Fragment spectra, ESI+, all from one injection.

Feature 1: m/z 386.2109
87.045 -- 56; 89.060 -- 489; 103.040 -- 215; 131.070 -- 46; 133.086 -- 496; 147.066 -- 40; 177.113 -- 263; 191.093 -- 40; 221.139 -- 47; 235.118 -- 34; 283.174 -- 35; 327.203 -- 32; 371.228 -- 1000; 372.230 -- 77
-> Likely magnesium adduct ion: MgC13H34N2O9+. (p = 0.74). RT = 156 s

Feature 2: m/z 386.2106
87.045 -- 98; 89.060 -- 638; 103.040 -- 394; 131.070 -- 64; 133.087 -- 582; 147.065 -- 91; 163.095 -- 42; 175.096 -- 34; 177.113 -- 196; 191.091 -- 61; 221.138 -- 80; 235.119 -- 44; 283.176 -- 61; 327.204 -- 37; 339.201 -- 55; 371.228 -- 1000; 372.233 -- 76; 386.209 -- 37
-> Likely magnesium adduct ion: MgC13H34N2O9+. (p = 0.74). RT = 157 s

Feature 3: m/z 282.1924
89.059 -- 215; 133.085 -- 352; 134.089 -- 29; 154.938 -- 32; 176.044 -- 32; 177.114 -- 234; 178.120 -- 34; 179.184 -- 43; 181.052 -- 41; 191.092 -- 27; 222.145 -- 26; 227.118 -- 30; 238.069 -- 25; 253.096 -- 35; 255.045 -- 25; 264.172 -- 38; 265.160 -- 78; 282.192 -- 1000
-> Composition C12H28NO6+; not identified further. This scan alone may not settle the call. RT = 152 s

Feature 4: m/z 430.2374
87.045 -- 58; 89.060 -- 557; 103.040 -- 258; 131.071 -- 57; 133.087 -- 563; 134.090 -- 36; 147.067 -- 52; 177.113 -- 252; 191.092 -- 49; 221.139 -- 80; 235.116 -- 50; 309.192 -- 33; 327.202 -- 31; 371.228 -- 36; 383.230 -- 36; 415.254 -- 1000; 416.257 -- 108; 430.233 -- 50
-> By mass alone: 133.087 C6H13O3+, 103.040 C4H7O3+, 89.060 C4H9O2+. Often a marker: 133.087 (polyethylene glycol unit), 89.060 (polyethylene glycol unit); isomers are possible. RT = 164 s

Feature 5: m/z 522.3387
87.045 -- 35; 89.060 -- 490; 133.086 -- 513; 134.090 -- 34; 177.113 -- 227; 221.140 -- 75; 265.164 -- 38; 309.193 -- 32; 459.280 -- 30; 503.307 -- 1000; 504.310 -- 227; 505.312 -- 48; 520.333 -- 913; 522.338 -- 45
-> By mass alone: 133.086 C6H13O3+, 89.060 C4H9O2+. Often a marker: 133.086 (polyethylene glycol unit), 89.060 (polyethylene glycol unit); isomers are possible. RT = 171 s

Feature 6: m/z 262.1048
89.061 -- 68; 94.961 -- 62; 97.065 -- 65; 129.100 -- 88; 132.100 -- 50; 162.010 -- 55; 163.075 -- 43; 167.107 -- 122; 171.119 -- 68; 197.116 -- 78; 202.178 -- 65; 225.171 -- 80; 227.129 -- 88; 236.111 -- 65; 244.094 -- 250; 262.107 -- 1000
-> Precursor loses H2O to 244.094. Best ion formula, uncertain: C12H17NNaO4+. This scan alone may not settle the call. RT = 166 s

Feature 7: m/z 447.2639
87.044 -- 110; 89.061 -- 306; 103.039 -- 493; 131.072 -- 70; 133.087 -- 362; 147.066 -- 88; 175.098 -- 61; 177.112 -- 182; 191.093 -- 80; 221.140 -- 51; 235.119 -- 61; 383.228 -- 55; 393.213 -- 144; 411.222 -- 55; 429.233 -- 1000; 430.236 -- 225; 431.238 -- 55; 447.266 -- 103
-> By mass alone: 133.087 C6H13O3+, 103.039 C4H7O3+, 89.061 C4H9O2+. Often a marker: 133.087 (polyethylene glycol unit), 89.061 (polyethylene glycol unit); isomers are possible. Tentative formulas, best first: C20H39N4O5S+ (73% of fragment height). RT = 162 s

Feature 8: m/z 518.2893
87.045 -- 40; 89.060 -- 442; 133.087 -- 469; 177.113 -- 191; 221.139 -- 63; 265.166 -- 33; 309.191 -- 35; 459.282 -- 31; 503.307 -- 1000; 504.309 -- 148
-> By mass alone: 133.087 C6H13O3+, 89.060 C4H9O2+. Often a marker: 133.087 (polyethylene glycol unit), 89.060 (polyethylene glycol unit); isomers are possible. RT = 173 s

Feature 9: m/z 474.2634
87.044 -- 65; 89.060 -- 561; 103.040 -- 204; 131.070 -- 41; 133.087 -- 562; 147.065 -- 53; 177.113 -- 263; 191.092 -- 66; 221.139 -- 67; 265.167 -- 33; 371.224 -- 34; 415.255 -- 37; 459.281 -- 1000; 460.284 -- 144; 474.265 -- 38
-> By mass alone: 133.087 C6H13O3+, 103.040 C4H7O3+, 89.060 C4H9O2+. Often a marker: 133.087 (polyethylene glycol unit), 89.060 (polyethylene glycol unit); isomers are possible. RT = 170 s

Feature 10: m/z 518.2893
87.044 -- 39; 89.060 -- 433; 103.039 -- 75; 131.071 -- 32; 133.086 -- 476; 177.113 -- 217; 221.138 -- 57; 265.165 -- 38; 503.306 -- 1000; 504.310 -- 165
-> By mass alone: 133.086 C6H13O3+, 103.039 C4H7O3+, 89.060 C4H9O2+. Often a marker: 133.086 (polyethylene glycol unit), 89.060 (polyethylene glycol unit); isomers are possible. RT = 174 s

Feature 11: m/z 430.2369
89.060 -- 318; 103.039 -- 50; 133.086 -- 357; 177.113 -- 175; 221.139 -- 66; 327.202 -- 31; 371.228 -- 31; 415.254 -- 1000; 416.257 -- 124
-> By mass alone: 133.086 C6H13O3+, 89.060 C4H9O2+. Often a marker: 133.086 (polyethylene glycol unit), 89.060 (polyethylene glycol unit); isomers are possible. RT = 162 s

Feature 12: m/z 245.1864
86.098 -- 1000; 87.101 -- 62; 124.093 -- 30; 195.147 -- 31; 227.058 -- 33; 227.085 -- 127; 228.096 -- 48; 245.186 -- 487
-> Ion C12H25N2O3+, likely [M+H]+ of C12H24N2O3; structure open. Class: Carboxylic acids and derivatives. This scan alone may not settle the call. (p = 0.79). RT = 153 s.
Structure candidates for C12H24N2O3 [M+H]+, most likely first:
- 6-amino-2-(hexanoylamino)hexanoic acid, CCCCCC(=O)NC(CCCCN)C(=O)O 0.13
- 2-amino-6-(hexanoylamino)hexanoic acid, CCCCCC(=O)NCCCCC(N)C(=O)O 0.10
- other 0.77

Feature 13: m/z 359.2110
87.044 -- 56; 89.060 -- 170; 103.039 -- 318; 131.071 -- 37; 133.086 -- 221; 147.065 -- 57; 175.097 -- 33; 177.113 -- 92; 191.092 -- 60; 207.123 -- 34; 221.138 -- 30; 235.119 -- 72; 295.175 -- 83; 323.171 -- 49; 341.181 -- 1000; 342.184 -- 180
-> Likely magnesium adduct ion: MgC17H35O4S+. (p = 0.81). RT = 148 s

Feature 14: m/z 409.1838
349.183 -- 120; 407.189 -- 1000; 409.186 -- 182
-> Best ion formula, uncertain: C16H34KO9+. Another ion of the same compound would help confirm this. Much of the strong signal is not assigned to this ion. RT = 155 s

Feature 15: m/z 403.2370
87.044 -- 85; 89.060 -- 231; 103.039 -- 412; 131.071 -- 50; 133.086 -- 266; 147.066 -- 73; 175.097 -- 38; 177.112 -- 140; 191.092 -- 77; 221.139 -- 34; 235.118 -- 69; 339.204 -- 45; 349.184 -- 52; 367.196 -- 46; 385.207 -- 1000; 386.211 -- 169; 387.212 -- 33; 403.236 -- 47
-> Likely magnesium adduct ion: MgC14H36N4O6Na+. (p = 0.73). RT = 157 s

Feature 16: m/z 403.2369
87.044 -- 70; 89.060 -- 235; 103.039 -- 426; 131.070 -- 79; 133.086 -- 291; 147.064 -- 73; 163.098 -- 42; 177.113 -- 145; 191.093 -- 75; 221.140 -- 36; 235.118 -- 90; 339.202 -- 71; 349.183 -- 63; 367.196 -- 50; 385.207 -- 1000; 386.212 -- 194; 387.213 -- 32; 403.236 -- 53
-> Likely magnesium adduct ion: MgC14H36N4O6Na+. (p = 0.73). RT = 155 s

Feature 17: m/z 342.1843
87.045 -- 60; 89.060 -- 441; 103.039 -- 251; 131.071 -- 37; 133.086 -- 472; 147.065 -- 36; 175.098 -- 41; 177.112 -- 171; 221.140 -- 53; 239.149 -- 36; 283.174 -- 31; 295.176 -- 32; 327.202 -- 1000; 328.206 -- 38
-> Likely magnesium adduct ion: MgC18H28N3S+. (p = 0.64). RT = 148 s

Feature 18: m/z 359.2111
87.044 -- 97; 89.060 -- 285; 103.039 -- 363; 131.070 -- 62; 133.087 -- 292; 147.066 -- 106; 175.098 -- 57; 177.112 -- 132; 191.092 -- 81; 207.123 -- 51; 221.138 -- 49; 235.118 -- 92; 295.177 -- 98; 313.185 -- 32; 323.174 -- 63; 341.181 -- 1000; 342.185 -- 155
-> Likely magnesium adduct ion: MgC17H35O4S+. (p = 0.81). RT = 148 s

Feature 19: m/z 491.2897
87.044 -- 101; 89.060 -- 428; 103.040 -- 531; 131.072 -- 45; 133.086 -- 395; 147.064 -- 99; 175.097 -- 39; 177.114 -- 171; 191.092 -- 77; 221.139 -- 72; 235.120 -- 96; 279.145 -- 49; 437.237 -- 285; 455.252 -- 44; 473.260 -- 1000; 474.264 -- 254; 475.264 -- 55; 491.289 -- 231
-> By mass alone: 103.040 C4H7O3+, 89.060 C4H9O2+, 87.044 C4H7O2+. Often a marker: 89.060 (polyethylene glycol unit); isomers are possible. RT = 168 s

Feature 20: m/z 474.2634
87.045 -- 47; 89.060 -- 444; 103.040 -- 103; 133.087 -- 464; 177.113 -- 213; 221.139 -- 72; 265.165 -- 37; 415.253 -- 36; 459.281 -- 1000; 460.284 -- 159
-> By mass alone: 133.087 C6H13O3+, 103.040 C4H7O3+, 89.060 C4H9O2+. Often a marker: 133.087 (polyethylene glycol unit), 89.060 (polyethylene glycol unit); isomers are possible. RT = 169 s

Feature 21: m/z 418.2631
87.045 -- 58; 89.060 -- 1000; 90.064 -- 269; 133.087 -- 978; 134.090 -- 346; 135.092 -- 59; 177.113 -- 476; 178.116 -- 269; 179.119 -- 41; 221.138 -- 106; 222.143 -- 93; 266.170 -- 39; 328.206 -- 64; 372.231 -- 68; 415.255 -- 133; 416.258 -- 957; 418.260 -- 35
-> By mass alone: 133.087 C6H13O3+, 89.060 C4H9O2+, 87.045 C4H7O2+. Often a marker: 133.087 (polyethylene glycol unit), 89.060 (polyethylene glycol unit); isomers are possible. RT = 160 s

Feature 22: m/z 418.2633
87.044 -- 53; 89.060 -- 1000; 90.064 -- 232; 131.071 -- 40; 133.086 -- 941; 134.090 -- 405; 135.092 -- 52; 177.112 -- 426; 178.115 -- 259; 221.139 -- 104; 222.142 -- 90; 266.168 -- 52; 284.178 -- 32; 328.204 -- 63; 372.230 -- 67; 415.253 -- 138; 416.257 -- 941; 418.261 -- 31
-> By mass alone: 133.086 C6H13O3+, 89.060 C4H9O2+, 87.044 C4H7O2+. Often a marker: 133.086 (polyethylene glycol unit), 89.060 (polyethylene glycol unit); isomers are possible. RT = 161 s

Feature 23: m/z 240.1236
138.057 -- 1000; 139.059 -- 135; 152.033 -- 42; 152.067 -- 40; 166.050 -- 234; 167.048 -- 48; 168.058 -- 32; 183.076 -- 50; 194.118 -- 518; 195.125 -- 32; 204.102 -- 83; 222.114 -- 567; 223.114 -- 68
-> Precursor loses H2O to 222.114, CH2O2 to 194.118. Best ion formula, uncertain: C12H18NO4+. Another ion of the same compound would help confirm this. (p = 0.88). RT = 163 s

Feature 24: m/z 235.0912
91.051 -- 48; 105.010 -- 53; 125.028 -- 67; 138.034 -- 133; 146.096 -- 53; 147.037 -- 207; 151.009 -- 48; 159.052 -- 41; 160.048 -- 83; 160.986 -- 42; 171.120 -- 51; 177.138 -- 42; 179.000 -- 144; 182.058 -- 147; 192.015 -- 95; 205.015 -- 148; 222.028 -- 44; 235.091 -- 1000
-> By mass alone: 146.096 C10H12N+. RT = 161 s

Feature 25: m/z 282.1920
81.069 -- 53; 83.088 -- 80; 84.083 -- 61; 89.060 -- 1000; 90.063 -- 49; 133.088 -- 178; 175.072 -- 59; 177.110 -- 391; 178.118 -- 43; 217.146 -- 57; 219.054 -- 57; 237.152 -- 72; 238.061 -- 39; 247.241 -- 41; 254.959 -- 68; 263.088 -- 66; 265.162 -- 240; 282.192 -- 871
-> Composition C12H28NO6+; not identified further. This scan alone may not settle the call. (p = 0.93). RT = 151 s.
Structure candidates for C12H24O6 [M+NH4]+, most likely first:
- 18-Crown-6, C1COCCOCCOCCOCCOCCO1 0.30
- other 0.70

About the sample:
Source: Homo sapiens
Mass spectrometer: maXis impact HD
Preparation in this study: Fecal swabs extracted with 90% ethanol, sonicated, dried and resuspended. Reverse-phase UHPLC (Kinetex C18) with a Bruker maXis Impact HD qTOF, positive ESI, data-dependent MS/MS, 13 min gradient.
Extract: 90% ethanol-water
Material: stool (fecal swab)
Method: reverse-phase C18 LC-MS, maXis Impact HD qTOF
Title: American Gut Phase 1 - Metabolomics
Accession: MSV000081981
